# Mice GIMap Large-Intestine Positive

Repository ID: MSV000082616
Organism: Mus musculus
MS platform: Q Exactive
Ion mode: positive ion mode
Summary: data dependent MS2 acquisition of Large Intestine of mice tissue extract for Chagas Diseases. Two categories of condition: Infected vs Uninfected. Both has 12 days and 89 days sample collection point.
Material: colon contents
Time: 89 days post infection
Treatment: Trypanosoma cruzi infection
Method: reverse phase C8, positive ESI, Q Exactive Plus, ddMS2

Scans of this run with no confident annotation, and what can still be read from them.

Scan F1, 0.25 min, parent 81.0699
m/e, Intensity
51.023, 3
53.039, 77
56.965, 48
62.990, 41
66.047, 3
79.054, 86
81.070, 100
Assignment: The ion is C6H9+.

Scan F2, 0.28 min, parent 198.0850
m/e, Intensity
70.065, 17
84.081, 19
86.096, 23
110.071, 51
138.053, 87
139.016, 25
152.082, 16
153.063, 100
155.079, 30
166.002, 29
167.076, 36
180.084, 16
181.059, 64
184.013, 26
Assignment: Likely Citrulline, NC(=O)NCCCC(N)C(=O)O (C6H13N3O3, [M+Na]+). Likely class: Carboxylic acids and derivatives. Estimated probability 0.83.
Peaks:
  m/z 181.059 C6H10N2NaO3+
  m/z 155.079 C5H12N2NaO2+
  m/z 153.063 C5H10N2NaO2+
  m/z 138.053 C5H9NNaO2+
  m/z 110.071 C5H8N3+
  m/z 86.096 C5H12N+
  m/z 84.081 C5H10N+
  m/z 70.065 C4H8N+
Possible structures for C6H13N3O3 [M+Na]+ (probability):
  Citrulline, NC(=O)NCCCC(N)C(=O)O (83%)
  other (17%)

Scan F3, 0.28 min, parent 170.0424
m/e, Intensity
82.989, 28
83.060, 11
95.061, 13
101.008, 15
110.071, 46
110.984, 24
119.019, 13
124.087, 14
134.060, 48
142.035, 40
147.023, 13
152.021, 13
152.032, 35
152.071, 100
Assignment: The ion is C5H9NNaO4+. This scan alone may not settle the call.

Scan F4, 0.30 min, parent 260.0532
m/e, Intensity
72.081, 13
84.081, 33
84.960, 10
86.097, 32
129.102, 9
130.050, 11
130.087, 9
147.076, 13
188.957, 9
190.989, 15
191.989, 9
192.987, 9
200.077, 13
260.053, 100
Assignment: Best ion formula, uncertain: C6H15NO8P+. This spectrum alone may not be enough to confirm it.

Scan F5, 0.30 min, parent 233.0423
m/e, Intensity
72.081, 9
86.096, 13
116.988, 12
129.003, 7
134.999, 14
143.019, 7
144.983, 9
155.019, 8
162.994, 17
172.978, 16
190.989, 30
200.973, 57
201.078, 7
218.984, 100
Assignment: Low-mass fragments fit 72.081 C4H10N+. No confident formula. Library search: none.

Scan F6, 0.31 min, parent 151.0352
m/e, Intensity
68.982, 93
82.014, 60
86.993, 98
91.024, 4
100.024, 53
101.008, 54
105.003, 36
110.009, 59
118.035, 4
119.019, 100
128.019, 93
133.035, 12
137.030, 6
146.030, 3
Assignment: Reads as magnesium adduct ion (MgC5H7N2O2+). Estimated probability 0.51.

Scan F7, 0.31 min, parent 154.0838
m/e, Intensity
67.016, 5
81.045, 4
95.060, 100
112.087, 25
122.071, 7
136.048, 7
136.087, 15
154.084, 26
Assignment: Best ion formula, uncertain: C6H13NNaO2+. This ion alone may not settle the call. Much of the strong signal is not assigned to this ion.

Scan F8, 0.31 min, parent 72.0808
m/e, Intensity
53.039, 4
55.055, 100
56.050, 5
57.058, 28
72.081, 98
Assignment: The ion is C4H10N+. Possibly formed in the source. Estimated probability 1.00.
Peaks:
  m/z 72.081 C4H10N+ (precursor)
  m/z 56.050 C3H6N+
  m/z 55.055 C4H7+
